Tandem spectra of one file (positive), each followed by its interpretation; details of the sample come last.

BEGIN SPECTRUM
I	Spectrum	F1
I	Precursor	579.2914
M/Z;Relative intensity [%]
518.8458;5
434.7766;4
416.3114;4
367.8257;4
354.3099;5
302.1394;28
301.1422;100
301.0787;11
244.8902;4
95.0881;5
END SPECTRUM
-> C32H44NaO8+; most likely C16H22O4 as [2M+Na]+. No structure assigned. Class: Benzene and substituted derivatives. Another ion of the same compound would help confirm this. Confidence 0.84. tR 755 s.

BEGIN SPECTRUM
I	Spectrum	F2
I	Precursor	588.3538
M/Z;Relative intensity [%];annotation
542.2782;33;
534.3266;73;
520.3073;100;C32H42NO5+ (CH8O3 lost)
517.3148;31;C30H45O7+ (C3H5NO lost)
516.3186;97;
471.3129;44;
409.3099;63;C28H41O2+
395.2969;54;
392.3038;28;C20H42NO6+
391.2906;73;
363.3044;28;C27H39+
279.2154;25;C14H31O5+
271.2042;76;C19H27O+
271.1689;26;C18H23O2+
264.1234;26;C14H18NO4+
255.2104;80;C19H27+
254.2016;37;
253.1954;100;C19H25+
251.1787;42;C19H23+
225.1637;34;C17H21+
223.1488;25;C17H19+
213.1638;38;C16H21+
211.1482;43;C16H19+
173.1360;25;
159.1207;29;
148.0093;27;
145.1030;33;
126.0218;72;
END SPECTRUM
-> Best ion formula, uncertain: C33H50NO8+. Another ion of the same compound would help confirm this. Confidence 0.55. tR 271 s.

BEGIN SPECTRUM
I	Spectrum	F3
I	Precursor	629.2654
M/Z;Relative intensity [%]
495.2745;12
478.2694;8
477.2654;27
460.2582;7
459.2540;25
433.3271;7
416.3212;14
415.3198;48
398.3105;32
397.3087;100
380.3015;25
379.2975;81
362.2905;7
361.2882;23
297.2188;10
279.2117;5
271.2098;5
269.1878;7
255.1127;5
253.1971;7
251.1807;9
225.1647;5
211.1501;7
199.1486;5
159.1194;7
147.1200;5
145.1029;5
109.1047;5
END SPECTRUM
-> Best ion formula, uncertain: C34H37N4O8+. Another ion of the same compound would help confirm this. Some main peaks are unassigned, so the spectrum may be mixed. tR 223 s.

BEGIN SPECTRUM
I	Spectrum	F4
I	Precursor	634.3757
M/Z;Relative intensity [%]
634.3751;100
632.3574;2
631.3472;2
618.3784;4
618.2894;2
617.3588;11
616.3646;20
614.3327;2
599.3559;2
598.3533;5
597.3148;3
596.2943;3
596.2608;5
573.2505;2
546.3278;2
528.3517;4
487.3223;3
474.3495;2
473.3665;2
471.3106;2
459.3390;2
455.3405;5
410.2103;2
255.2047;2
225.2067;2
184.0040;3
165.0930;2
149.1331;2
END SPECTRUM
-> Losses from the precursor: H2O to 616.3646, 2 H2O to 598.3533. Candidate ion formulas, none certain: C41H49FN3O2+, score 0.90. The first would be C41H48FN3O2 as [M+H]+. Assuming C41H49FN3O2+: main product ions: 617.3588 C41H46FN2O2+, 616.3646 C41H47FN3O+, 546.3278 C37H41FN3+, 410.2103 C28H28NO2+, 255.2047 C14H27N2O2+. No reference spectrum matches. tR 331 s.

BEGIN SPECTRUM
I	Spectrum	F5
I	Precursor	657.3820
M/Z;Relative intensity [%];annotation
655.3385;7;
428.3192;11;
427.3223;34;C28H43O3+
413.3064;8;C27H41O3+
410.3109;30;
409.3082;71;
395.2939;18;
377.2823;10;
301.2535;8;C21H33O+
295.2029;11;C21H27O+
284.2475;7;
283.2399;25;C21H31+
273.2233;12;C19H29O+
271.2044;21;C19H27O+
256.2166;17;
255.2118;100;C19H27+
254.1978;8;
253.1969;35;C19H25+
225.1691;6;
215.1809;7;C16H23+
213.1624;6;C16H21+
211.1492;18;C16H19+
209.1335;8;C16H17+
171.1198;9;
159.1191;8;
155.1093;11;
145.0956;12;
141.0174;8;C6H5O4+
END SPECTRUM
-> Best ion formula, uncertain: C34H57O12+. Class: Steroids and steroid derivatives. Confidence 0.86. tR 308 s.

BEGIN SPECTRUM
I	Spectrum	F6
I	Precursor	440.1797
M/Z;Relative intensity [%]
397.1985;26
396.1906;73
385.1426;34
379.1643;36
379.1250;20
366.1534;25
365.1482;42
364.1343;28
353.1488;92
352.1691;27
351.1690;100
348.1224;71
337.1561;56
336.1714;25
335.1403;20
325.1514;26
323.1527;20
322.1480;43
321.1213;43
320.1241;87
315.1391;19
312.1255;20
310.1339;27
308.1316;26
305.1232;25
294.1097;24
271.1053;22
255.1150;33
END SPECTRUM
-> Losses from the precursor: CO2 to 396.1906, C2H5NO2 to 365.1482. No formula scored well. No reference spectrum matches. tR 186 s.

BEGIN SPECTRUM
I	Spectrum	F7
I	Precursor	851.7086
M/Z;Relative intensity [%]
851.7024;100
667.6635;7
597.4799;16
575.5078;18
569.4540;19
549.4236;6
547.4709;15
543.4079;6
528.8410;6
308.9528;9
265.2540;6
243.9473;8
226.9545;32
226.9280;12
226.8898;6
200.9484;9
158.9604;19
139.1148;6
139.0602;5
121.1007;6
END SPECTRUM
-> Best ion formula, uncertain: C53H96NaO6+. tR 668 s.

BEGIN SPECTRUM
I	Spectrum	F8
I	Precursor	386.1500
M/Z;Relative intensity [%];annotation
328.0821;21;
327.0781;100;C18H16O4P+ (C3H9N lost)
254.1938;6;
251.0448;15;C12H12O4P+
234.0430;4;
233.0410;15;
233.0136;8;
229.1011;7;C18H13+
215.1837;5;
215.0280;5;
187.1447;4;
175.0182;7;
153.0710;8;C12H9+
END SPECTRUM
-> Tentatively 2-Isopropylphenyl diphenyl phosphate, CC(C)c1ccccc1OP(=O)(Oc1ccccc1)Oc1ccccc1 (C21H21O4P, [M+NH4]+). Confidence 0.53. tR 374 s.
Candidates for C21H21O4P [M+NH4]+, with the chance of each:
- 2-Isopropylphenyl diphenyl phosphate, CC(C)c1ccccc1OP(=O)(Oc1ccccc1)Oc1ccccc1 (53%)
- other (47%)

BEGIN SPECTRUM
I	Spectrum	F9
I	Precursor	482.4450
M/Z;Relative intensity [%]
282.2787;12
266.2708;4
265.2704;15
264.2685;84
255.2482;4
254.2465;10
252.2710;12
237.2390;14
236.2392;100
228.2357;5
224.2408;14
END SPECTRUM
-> Candidate ion formulas, none certain: C32H56N3+, score 0.13. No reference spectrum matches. tR 510 s.

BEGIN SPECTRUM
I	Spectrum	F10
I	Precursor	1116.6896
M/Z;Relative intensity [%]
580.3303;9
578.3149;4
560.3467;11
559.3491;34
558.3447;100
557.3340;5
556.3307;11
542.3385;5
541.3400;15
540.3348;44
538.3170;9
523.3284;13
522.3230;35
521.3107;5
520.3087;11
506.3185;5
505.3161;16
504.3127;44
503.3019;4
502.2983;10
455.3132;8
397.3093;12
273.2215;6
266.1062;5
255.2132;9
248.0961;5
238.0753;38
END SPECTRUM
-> Best ion formula, uncertain: C58H103N2O14S2+. The selected precursor is its M+1 isotope peak. tR 278 s.

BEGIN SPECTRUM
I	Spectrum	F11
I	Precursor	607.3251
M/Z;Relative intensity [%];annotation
330.1764;16;
329.1702;100;C18H26NaO4+
302.1405;10;
301.1415;50;
245.0797;10;
END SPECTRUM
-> Best ion formula, uncertain: C34H48NaO8+. Another ion of the same compound would help confirm this. Confidence 0.60. tR 412 s.

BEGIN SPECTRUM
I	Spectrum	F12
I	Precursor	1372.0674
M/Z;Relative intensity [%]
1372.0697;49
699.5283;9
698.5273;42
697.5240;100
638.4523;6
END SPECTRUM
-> Best ion formula, uncertain: C74H150N4NaO12P2+. Another ion of the same compound would help confirm this. Some main peaks are unassigned, so the spectrum may be mixed. tR 475 s.

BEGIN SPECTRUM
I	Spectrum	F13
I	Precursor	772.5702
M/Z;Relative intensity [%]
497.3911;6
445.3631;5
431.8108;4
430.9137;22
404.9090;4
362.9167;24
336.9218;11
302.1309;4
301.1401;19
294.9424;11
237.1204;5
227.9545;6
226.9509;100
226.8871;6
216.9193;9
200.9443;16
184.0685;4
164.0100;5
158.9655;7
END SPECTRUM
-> Best ion formula, uncertain: C43H81NO8P+. The selected precursor is its M+2 isotope peak. tR 560 s.

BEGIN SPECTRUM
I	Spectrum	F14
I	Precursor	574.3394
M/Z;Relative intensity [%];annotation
521.3094;24;C26H49O8S+ (C3H3N lost)
520.2911;36;C25H46NO8S+ (C4H6 lost)
503.3139;37;
502.3008;100;C29H44NO4S+ (H8O4 lost)
377.2812;45;C27H37O+
317.1731;25;
301.1425;56;C18H21O4+
295.2062;22;
277.1922;33;C21H25+
273.2193;29;C19H29O+
271.2004;52;
269.2050;35;
262.1765;24;
255.2009;53;
253.1830;51;
252.1865;35;
251.1792;39;C19H23+
250.1206;31;C17H16NO+
248.0802;38;
239.1771;23;C18H23+
238.0725;32;
220.0664;31;
209.1351;30;C13H21S+
199.1440;24;
183.1174;29;C14H15+
159.1084;30;
149.0277;44;C5H9O3S+
126.0239;36;
END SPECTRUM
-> Best ion formula, uncertain: C29H52NO8S+. Class: Steroids and steroid derivatives. Confidence 0.53. tR 410 s.

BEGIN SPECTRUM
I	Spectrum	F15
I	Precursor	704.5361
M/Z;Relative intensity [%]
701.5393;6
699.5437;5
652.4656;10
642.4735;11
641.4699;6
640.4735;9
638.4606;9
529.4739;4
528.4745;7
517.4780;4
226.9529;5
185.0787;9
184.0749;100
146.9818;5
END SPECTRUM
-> Best ion formula, uncertain: C39H77NO7P+. The selected precursor is its M+2 isotope peak. Confidence 0.63. tR 495 s.

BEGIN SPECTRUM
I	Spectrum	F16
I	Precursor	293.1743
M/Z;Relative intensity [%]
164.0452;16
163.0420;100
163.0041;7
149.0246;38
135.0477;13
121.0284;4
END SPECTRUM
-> Candidate ion formulas, none certain: C18H21N4+, score 0.20. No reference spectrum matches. tR 399 s.

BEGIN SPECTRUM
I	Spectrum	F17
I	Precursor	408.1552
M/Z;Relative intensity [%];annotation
364.1307;15;C13H28KNO6P+ (C2H4O lost)
347.1570;7;
346.1557;29;C14H30KNO4P+ (CH2O3 lost)
334.1565;7;C13H30KNO4P+ (C2H2O3 lost)
332.1429;7;
328.1483;6;
318.1260;6;
314.1385;7;
308.0666;4;C9H20KNO6P+
290.1024;20;
289.0972;100;C11H23KO4P+
275.0794;24;C10H21KO4P+
271.0909;13;
263.0860;10;
257.0728;4;
230.0488;5;
END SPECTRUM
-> Best ion formula, uncertain: C15H32KNO7P+. Another ion of the same compound would help confirm this. Confidence 0.55. tR 202 s.

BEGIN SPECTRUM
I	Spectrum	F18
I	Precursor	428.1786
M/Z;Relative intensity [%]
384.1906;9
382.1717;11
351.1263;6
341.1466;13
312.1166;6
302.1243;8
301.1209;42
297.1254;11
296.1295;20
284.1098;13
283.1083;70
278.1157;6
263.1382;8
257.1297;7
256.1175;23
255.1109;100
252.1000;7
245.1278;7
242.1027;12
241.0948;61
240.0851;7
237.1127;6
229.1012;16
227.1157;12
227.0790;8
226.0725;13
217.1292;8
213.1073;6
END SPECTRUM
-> Losses from the precursor: CH2O2 to 382.1717. Candidate ion formulas, none certain: C22H26N3O6+, score 0.29. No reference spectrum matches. tR 177 s.

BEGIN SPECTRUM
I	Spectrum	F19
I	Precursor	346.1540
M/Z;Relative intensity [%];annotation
346.1536;45;C18H21FN3O3+ (precursor)
328.1490;6;
328.1265;5;
303.1726;11;
302.1647;71;C17H21FN3O+ (CO2 lost)
300.1484;8;C17H19FN3O+ (CH2O2 lost)
287.1319;4;
281.1263;8;C17H17N2O2+ (CH4FNO lost)
255.1215;5;
254.1246;4;
246.1131;12;
245.1095;100;C14H14FN2O+
231.0937;13;C13H12FN2O+
229.0800;5;
217.0802;10;
204.0703;24;
203.0666;10;
END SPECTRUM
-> [M+H]+ of C18H20FN3O3; a weak lead is CC1CN(c2cc3c(cc2F)c(=O)c(C(=O)O)cn3C2CC2)CCN1 or something close to it. Class: Quinolines and derivatives. Confidence 0.50. tR 218 s.
Candidates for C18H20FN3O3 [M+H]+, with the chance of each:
- CC1CN(c2cc3c(cc2F)c(=O)c(C(=O)O)cn3C2CC2)CCN1 (40%)
- CN1CCN(c2cc3c(cc2F)c(=O)c(C(=O)O)cn3C2CC2)CC1 (22%)
- other (38%)

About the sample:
Source given for the study: animalia
MS platform: maXis
Preparation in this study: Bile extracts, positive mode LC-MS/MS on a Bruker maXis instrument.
Sample: method: positive mode LC-MS/MS, maXis; material: bile
Data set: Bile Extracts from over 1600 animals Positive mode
Tags: Bile Acids, Animals, Bile Salts
